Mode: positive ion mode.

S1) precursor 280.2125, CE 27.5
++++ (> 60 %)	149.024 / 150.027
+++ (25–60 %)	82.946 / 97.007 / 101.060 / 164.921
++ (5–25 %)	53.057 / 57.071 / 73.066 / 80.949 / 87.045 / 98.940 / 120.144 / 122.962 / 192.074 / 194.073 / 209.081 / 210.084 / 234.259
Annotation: Tentative composition C13H30NO5+. The spectrum may be mixed. Retention time: 2078 s.

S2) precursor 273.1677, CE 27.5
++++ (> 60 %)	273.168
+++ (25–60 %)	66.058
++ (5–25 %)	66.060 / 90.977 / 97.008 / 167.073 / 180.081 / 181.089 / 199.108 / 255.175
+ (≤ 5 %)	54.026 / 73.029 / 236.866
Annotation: The ion is C12H26NaO5+. This ion alone may not settle the call. The spectrum may be mixed. Retention time: 2078 s.

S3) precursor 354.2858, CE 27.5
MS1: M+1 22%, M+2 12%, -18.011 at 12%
++++ (> 60 %)	103.076 [C5H11O2+]
++ (5–25 %)	59.050 [C3H7O+] / 82.045 / 90.977 / 97.006 / 111.051 / 162.970 / 181.983 / 219.911 / 301.309 / 302.084 / 338.307
Annotation: Tentatively CCCCOCCOCCOCOCCOCCOCCCC (C17H36O6, [M+NH4]+). A better scan would help confirm this. Retention time: 2078 s.
Candidates for C17H36O6 [M+NH4]+, with the chance of each: 0.56 CCCCOCCOCCOCOCCOCCOCCCC | 0.44 something else

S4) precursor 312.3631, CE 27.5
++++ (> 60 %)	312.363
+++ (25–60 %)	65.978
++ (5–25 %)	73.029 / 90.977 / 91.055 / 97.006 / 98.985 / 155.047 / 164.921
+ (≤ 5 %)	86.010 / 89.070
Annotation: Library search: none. No confident formula. Fragments with one fitting formula: 91.055 C7H7+, 73.029 C3H5O2+. Commonly read as 91.055 (benzyl or tropylium), though other structures fit. The spectrum may be mixed. Retention time: 2078 s.

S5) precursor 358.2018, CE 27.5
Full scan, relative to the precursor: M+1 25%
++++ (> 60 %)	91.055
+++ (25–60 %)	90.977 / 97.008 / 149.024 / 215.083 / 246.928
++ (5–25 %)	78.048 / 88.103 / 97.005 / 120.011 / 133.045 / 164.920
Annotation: Tentative composition C21H28NO4+. Much of the strong signal is not assigned to this ion. Retention time: 2079 s.

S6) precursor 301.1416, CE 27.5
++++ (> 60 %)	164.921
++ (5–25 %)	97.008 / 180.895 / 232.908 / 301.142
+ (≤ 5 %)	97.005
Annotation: The ion is C16H22NaO4+. This ion alone may not settle the call. Much of the strong signal is not assigned to this ion. The spectrum may be mixed. Retention time: 2080 s.

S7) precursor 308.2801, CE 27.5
++++ (> 60 %)	89.060 / 101.060 [C5H9O2+] / 151.097 [C6H15O4+] / 164.921
+++ (25–60 %)	71.086 [C5H11+] / 97.006 / 166.916
++ (5–25 %)	51.039 / 57.071 [C4H9+] / 62.060 / 82.875 / 90.977 / 91.941 / 111.148 / 112.124 / 115.076 [C6H11O2+] / 122.976 / 133.087 / 186.816 / 221.883 / 222.981 / 282.975
Annotation: The ion is C16H38NO4+. Likely class: Organooxygen compounds. The spectrum may be mixed. Retention time: 2081 s.

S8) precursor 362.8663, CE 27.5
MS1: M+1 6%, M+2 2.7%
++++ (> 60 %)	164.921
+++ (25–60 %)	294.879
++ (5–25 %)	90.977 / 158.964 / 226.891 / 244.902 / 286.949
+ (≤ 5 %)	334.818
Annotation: Reads as inorganic or metal-containing ion. Retention time: 2082 s.

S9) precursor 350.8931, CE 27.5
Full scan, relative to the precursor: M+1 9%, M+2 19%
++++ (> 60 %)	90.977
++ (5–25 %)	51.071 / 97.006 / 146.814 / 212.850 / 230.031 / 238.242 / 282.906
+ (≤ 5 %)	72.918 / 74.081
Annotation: Reads as inorganic or metal-containing ion. Retention time: 2082 s.

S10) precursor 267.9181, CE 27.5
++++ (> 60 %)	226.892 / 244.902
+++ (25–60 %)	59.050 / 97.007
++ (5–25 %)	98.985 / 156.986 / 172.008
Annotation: Reads as inorganic or metal-containing ion. A better scan would help confirm this. The spectrum may be mixed. Retention time: 2082 s.

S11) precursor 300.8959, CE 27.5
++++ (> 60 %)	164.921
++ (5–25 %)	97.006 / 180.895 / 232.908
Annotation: Reads as inorganic or metal-containing ion. The spectrum may be mixed. Retention time: 2082 s.

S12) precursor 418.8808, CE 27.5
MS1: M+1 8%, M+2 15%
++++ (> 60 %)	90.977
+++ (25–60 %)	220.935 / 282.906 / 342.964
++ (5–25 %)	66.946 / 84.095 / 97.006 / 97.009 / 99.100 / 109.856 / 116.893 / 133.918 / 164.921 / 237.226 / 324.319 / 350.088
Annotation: Reads as inorganic or metal-containing ion. Retention time: 2083 s.

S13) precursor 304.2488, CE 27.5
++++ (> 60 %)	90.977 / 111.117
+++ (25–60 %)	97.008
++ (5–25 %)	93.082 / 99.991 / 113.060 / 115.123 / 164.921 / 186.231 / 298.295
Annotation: Tentative composition C16H34NO4+. A better scan would help confirm this. Much of the strong signal is not assigned to this ion. The spectrum may be mixed. Retention time: 2083 s.

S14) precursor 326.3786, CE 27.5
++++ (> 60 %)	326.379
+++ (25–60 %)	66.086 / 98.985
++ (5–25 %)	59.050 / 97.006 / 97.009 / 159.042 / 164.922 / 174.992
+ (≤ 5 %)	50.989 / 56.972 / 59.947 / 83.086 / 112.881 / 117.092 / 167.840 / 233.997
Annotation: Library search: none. No confident formula. Fragments with one fitting formula: 117.092 C6H13O2+, 83.086 C6H11+. The spectrum may be mixed. Retention time: 2083 s.

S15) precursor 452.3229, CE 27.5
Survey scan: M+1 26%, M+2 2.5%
++++ (> 60 %)	145.123 [C8H17O2+] / 155.071 [C8H11O3+] / 163.133 [C8H19O3+]
+++ (25–60 %)	89.060 [C4H9O2+] / 217.108 [C10H17O5+] / 317.197
++ (5–25 %)	57.071 [C4H9+] / 97.008 / 101.097 [C6H13O+] / 107.071 [C4H11O3+] / 111.045 [C6H7O2+] / 129.971 / 149.118 [C7H17O3+] / 157.086 [C8H13O3+] / 164.921 / 173.081 [C8H13O4+] / 230.136 / 255.160 / 261.133 / 384.795 / 399.857
+ (≤ 5 %)	92.043 / 197.875 / 246.046 / 248.838 / 250.889 / 274.102 / 380.838
Annotation: Tentatively Bis[2-(2-butoxyethoxy)ethyl] hexandioate, CCCCOCCOCCOC(=O)CCCCC(=O)OCCOCCOCCCC (C22H42O8, [M+NH4]+). Retention time: 2084 s.
Candidates for C22H42O8 [M+NH4]+, with the chance of each: 0.69 Bis[2-(2-butoxyethoxy)ethyl] hexandioate, CCCCOCCOCCOC(=O)CCCCC(=O)OCCOCCOCCCC | 0.31 something else

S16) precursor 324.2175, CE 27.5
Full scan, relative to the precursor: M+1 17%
++++ (> 60 %)	149.024 [C8H5O3+]
+++ (25–60 %)	57.071 [C4H9+] / 87.045 [C4H7O2+] / 97.006 / 97.009 / 101.060 [C5H9O2+]
++ (5–25 %)	59.050 [C3H7O+] / 119.916 / 161.819 / 177.936 / 209.082 [C11H13O4+] / 211.211
Annotation: Ion C18H30NO4+, likely [M+NH4]+ of C18H26O4; structure open. Likely class: Benzene and substituted derivatives. Retention time: 2085 s.
Candidates for C18H26O4 [M+NH4]+, with the chance of each: 0.16 2-O-heptyl 1-O-propyl benzene-1,2-dicarboxylate, CCCCCCCOC(=O)c1ccccc1C(=O)OCCC | 0.06 CCCOC(=O)c1ccccc1C(=O)OC(C(C)C)C(C)C | 0.05 4-O-heptyl 1-O-propyl benzene-1,4-dicarboxylate, CCCCCCCOC(=O)c1ccc(C(=O)OCCC)cc1 | 0.03 3-O-heptyl 1-O-propyl benzene-1,3-dicarboxylate, CCCCCCCOC(=O)c1cccc(C(=O)OCCC)c1 | 0.70 something else

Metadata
Organism: Homo sapiens
Mass spectrometer: Thermo Q Exactive Orbitrap
Study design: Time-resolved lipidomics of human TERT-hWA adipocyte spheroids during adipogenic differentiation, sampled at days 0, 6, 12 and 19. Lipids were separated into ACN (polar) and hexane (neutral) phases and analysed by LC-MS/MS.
Time: day 19
Strain: TERT-hWA
Treatment: adipogenic differentiation cocktail
Extract: hexane phase
Method: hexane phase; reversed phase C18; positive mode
Material: Adipocyte spheroids
Title: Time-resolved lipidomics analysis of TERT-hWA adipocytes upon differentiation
